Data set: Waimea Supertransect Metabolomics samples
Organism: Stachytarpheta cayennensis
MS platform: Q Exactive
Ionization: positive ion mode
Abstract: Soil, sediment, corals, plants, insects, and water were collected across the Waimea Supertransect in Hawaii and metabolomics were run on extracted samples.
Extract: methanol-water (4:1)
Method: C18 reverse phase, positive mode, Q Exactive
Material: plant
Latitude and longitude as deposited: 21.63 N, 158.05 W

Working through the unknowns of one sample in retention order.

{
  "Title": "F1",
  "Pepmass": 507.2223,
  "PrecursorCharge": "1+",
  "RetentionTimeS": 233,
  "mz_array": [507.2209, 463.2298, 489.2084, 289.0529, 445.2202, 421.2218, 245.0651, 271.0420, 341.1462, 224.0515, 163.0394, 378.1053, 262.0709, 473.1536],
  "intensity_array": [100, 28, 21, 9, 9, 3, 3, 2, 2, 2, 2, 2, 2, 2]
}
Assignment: Losses from the precursor: C3H2O3 to 421.2218. Likely formula C24H36O10 ([M+Na]+, ion C24H36NaO10+).

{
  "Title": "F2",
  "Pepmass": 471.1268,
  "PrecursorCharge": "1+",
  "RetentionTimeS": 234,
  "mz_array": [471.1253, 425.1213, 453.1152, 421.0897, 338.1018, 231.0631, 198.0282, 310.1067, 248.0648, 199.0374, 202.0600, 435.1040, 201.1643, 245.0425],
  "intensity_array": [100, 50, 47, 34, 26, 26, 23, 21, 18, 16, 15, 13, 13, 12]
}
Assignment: Losses from the precursor: CH2O2 to 425.1213. Tentative composition C22H24NaO10+. Confidence 0.69.

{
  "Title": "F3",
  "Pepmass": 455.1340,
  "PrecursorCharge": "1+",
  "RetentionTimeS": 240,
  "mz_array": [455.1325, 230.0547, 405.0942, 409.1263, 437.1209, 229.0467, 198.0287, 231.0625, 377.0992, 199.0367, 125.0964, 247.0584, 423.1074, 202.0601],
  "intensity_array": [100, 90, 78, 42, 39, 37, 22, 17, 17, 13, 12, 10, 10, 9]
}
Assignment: Tentative composition C24H23O9+. Possibly formed in the source.
